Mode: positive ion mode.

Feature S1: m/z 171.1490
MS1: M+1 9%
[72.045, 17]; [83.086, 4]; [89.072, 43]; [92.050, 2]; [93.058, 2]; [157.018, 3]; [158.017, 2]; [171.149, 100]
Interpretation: [M+H]+ of C9H18N2O; best candidate, uncertain: 3-Cyclohexyl-1,1-dimethylurea, CN(C)C(=O)NC1CCCCC1. Confidence 0.65. Eluted at 3.6 min. Collision energy 30.
Peaks: 72.045 C3H6NO+ | 83.086 C6H11+ | 89.072 C3H9N2O+ | 92.050 C6H6N+ | 171.149 C9H19N2O+ (precursor)
Candidates for C9H18N2O [M+H]+, with the chance of each: 3-Cyclohexyl-1,1-dimethylurea, CN(C)C(=O)NC1CCCCC1: 65% | not listed: 35%

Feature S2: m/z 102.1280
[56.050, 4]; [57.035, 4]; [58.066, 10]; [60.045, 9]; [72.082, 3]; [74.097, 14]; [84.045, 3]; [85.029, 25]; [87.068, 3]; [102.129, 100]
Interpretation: C6H16N+; most likely C6H15N as [M+H]+. No structure assigned. Eluted at 3.6 min. Collision energy 30.

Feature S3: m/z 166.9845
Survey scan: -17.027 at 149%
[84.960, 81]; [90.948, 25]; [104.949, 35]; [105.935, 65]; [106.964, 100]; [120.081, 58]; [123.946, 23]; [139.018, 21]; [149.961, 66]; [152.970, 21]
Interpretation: Reads as inorganic or metal-containing ion. Confidence 0.80. Eluted at 3.6 min. Collision energy 30.

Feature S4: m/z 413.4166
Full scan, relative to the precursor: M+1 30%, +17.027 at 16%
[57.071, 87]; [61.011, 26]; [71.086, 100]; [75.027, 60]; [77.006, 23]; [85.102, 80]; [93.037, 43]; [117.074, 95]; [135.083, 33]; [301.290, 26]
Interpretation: Small ions: 85.102 C6H13+, 71.086 C5H11+. No formula scored well. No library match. Eluted at 3.6 min. Collision energy 30.

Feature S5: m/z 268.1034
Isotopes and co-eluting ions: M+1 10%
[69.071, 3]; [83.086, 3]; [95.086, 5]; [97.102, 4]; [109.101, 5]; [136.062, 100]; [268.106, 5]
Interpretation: [M+H]+ of C10H13N5O4; probably Adenosine, Nc1ncnc2c1ncn2C1OC(CO)C(O)C1O or a near isomer. Confidence 0.80. Eluted at 3.6 min. Collision energy 30.
Peaks: 95.086 C7H11+ | 136.062 C5H6N5+ | 268.106 C10H14N5O4+ (precursor)
Candidates for C10H13N5O4 [M+H]+, with the chance of each: Adenosine, Nc1ncnc2c1ncn2C1OC(CO)C(O)C1O: 40% | not listed: 60%

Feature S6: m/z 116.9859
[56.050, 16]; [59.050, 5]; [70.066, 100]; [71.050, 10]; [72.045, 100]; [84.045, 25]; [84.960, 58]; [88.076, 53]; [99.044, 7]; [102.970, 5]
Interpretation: Neutral losses: CH4O to 84.960. No formula scored well. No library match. Eluted at 3.6 min. Collision energy 30.

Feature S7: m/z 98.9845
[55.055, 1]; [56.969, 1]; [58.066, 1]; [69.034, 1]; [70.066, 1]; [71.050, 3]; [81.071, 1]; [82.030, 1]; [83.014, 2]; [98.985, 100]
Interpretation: No formula scored well. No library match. Eluted at 3.6 min. Collision energy 30.

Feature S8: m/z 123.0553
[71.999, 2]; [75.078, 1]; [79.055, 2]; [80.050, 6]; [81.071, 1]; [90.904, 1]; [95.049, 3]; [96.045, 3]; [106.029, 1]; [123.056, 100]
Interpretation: [M+H]+ of C6H6N2O; probably Nicotinamide, NC(=O)c1cccnc1 or a near isomer. Likely class: Pyridines and derivatives. Confidence 0.71. Eluted at 3.6 min. Collision energy 30.
Peaks: 80.050 C5H6N+ | 96.045 C5H6NO+ | 106.029 C6H4NO+ | 123.056 C6H7N2O+ (precursor)
Candidates for C6H6N2O [M+H]+, with the chance of each: Nicotinamide, NC(=O)c1cccnc1: 43% | Isonicotinamide, NC(=O)c1ccncc1: 5% | not listed: 52%

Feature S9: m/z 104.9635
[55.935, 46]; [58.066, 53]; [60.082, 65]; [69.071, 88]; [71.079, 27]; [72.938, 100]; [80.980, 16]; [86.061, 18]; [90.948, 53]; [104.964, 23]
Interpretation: Probably not a sample metabolite as such: iron adduct ion, FeCH5O2+. Confidence 0.97. Eluted at 3.6 min. Collision energy 30.

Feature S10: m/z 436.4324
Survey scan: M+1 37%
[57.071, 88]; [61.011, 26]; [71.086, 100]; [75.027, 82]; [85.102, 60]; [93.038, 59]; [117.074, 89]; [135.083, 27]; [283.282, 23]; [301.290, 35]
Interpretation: Small ions: 85.102 C6H13+, 71.086 C5H11+. No formula scored well. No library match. Eluted at 3.6 min. Collision energy 30.

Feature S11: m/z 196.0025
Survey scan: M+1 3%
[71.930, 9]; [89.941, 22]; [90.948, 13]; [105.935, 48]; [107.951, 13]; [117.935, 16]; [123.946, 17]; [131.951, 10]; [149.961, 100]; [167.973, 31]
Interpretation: Reads as inorganic or metal-containing ion. Confidence 0.80. Eluted at 3.6 min. Collision energy 30.

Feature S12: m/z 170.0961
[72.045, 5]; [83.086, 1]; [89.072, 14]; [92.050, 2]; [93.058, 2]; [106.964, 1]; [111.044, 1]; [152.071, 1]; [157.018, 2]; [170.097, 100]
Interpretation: The ion is C12H12N+. Eluted at 3.6 min. Collision energy 30.

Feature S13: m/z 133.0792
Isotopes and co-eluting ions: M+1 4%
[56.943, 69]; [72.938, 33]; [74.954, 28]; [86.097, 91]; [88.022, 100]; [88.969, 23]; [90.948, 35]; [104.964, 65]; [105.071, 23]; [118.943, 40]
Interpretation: Tentative composition C5H13N2S+. Much of the strong signal is not assigned to this ion. Eluted at 3.6 min. Collision energy 30.

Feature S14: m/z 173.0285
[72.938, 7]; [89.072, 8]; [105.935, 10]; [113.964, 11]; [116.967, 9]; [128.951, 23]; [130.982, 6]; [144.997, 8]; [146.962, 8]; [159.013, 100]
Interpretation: Reads as inorganic or metal-containing ion. Confidence 0.80. Eluted at 3.6 min. Collision energy 30.

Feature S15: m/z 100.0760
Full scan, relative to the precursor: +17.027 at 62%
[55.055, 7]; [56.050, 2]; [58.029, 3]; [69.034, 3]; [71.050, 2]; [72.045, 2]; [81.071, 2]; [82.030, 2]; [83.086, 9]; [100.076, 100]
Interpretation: Tentative composition C5H10NO+. Confidence 0.85. Eluted at 3.6 min. Collision energy 30.
Peaks: 55.055 C4H7+ | 56.050 C3H6N+ | 58.029 C2H4NO+ | 69.034 C4H5O+ | 71.050 C4H7O+ | 72.045 C3H6NO+ | 100.076 C5H10NO+ (precursor)

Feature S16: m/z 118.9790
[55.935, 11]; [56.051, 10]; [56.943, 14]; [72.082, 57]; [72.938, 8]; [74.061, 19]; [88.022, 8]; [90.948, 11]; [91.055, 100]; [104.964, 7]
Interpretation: Reads as inorganic or metal-containing ion. A better scan would help confirm this. Confidence 0.78. Eluted at 3.6 min. Collision energy 30.

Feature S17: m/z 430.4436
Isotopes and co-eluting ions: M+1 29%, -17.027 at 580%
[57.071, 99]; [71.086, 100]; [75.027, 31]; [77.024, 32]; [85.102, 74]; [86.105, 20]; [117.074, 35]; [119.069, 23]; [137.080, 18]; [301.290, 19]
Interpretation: Small ions: 85.102 C6H13+, 77.024 C2H5O3+, 71.086 C5H11+. No formula scored well. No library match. Eluted at 3.6 min. Collision energy 30.

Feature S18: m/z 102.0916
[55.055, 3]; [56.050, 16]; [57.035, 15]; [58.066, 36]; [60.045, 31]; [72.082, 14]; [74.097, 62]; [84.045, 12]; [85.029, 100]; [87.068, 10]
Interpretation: The ion is C5H12NO+. Confidence 0.93. Eluted at 3.6 min. Collision energy 30.
Peaks: 56.050 C3H6N+ | 57.035 C3H5O+ | 58.066 C3H8N+ | 60.045 C2H6NO+ | 72.082 C4H10N+ | 74.097 C4H12N+

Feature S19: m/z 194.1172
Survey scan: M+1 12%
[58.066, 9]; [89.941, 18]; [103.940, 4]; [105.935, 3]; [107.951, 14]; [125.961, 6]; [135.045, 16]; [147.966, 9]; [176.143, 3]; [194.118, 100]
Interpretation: Tentative composition C11H16NO2+. Eluted at 3.6 min. Collision energy 30.

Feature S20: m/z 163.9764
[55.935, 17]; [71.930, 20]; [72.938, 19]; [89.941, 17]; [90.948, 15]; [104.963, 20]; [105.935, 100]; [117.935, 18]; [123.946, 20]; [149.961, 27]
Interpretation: Reads as inorganic or metal-containing ion. Confidence 0.80. Eluted at 3.6 min. Collision energy 30.

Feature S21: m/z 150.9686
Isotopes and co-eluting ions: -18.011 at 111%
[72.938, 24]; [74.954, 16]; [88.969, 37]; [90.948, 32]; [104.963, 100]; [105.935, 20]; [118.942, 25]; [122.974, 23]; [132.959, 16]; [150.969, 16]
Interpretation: Reads as inorganic or metal-containing ion. Confidence 0.80. Eluted at 3.7 min. Collision energy 30.

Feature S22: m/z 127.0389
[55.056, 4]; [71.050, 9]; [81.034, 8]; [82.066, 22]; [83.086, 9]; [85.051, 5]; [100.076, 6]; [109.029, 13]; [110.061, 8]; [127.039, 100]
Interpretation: The ion is C6H7O3+. A better scan would help confirm this. Eluted at 3.7 min. Collision energy 30.

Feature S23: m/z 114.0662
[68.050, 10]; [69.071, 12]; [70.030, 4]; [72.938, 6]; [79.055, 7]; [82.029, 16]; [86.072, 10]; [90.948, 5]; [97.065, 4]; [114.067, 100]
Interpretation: Tentative composition C4H8N3O+. Eluted at 3.7 min. Collision energy 30.

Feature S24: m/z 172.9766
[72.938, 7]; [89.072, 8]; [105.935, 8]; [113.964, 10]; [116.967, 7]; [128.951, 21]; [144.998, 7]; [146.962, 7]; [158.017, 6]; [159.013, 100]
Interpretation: Reads as inorganic or metal-containing ion. Confidence 0.80. Eluted at 3.7 min. Collision energy 30.

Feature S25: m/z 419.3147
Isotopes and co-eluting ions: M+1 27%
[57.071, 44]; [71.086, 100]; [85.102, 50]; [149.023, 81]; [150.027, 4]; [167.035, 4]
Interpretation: C26H43O4+; most likely C26H42O4 as [M+H]+. No structure assigned. This spectrum alone may not be enough to confirm it. Confidence 0.71. Eluted at 3.7 min. Collision energy 30.
Peaks: 57.071 C4H9+ | 71.086 C5H11+ | 85.102 C6H13+ | 149.023 C8H5O3+

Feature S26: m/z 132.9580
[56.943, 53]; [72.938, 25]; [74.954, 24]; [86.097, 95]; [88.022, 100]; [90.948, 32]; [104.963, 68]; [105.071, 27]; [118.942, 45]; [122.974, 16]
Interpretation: Reads as inorganic or metal-containing ion. Confidence 0.80. The spectrum may be mixed. Eluted at 3.7 min. Collision energy 30.

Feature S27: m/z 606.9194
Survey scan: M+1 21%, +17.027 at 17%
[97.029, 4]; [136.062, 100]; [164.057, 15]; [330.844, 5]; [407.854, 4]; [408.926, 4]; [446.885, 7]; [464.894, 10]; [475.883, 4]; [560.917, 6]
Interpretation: Small ions: 164.057 C6H6N5O+, 136.062 C5H6N5+. Commonly read as 136.062 (protonated adenine), though other structures fit. No formula scored well. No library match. Eluted at 3.7 min. Collision energy 30.

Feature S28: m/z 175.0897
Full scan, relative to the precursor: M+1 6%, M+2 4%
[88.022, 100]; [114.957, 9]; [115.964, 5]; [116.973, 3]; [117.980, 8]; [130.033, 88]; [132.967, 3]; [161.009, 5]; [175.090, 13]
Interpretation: C7H15N2OS+; most likely C7H14N2OS as [M+H]+. No structure assigned. Confidence 0.89. Eluted at 3.7 min. Collision energy 30.
Peaks: 88.022 C3H6NS+ | 130.033 C5H8NOS+ | 175.090 C7H15N2OS+ (precursor)
Candidates for C7H14N2OS [M+H]+, with the chance of each: N,N-dimethylmorpholine-4-carbothioamide, CN(C)C(=S)N1CCOCC1: 37% | not listed: 63%

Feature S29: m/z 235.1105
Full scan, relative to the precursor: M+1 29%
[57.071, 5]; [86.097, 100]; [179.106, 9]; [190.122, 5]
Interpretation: Small ions: 86.097 C5H12N+. Commonly read as 86.097 (leucine or isoleucine immonium), though other structures fit. No formula scored well. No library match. Eluted at 3.7 min. Collision energy 30.

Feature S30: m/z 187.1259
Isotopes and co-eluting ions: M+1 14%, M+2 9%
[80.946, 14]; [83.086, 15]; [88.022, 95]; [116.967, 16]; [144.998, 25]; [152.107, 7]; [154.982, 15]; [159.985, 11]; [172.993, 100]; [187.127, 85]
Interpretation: C9H19N2S+; most likely C9H18N2S as [M+H]+. No structure assigned. Eluted at 3.7 min. Collision energy 30.

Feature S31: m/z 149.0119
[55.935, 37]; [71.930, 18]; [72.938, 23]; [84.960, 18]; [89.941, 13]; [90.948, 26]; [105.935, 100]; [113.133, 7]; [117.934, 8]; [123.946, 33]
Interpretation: Reads as inorganic or metal-containing ion. Confidence 0.80. Eluted at 3.7 min. Collision energy 30.

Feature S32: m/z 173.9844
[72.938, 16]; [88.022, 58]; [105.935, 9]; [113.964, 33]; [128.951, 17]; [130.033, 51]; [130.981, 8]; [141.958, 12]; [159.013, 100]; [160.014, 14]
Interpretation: Reads as inorganic or metal-containing ion. Confidence 0.80. Eluted at 3.7 min. Collision energy 30.

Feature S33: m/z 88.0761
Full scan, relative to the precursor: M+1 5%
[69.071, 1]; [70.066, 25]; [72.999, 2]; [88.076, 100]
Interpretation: The ion is C4H10NO+. Confidence 0.92. Eluted at 3.7 min. Collision energy 30.
Peaks: 70.066 C4H8N+ | 88.076 C4H10NO+ (precursor)
Candidates, with the chance of each: Diethanolamine, OCCNCCO as [M+H-H2O]+: 28% | 1,2-dimethylaziridin-2-ol, CN1CC1(C)O as [M+H]+: 5% | 2-(1-Aziridinyl)ethanol, OCCN1CC1 as [M+H]+: 4% | not listed: 63%

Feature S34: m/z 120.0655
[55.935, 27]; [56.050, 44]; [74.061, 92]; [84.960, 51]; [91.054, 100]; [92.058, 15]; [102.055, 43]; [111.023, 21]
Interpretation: Likely threonine, CC(O)C(N)C(=O)O (C4H9NO3, [M+H]+). Eluted at 3.7 min. Collision energy 30.

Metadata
Sample origin: Homo sapiens
MS platform: Agilent 6545 QTOF
Material: breast cancer cells
Genotype: KDM2B knockdown (shKDM2B)
Strain: MDA-MB-231
Extract: 80% methanol
Sample: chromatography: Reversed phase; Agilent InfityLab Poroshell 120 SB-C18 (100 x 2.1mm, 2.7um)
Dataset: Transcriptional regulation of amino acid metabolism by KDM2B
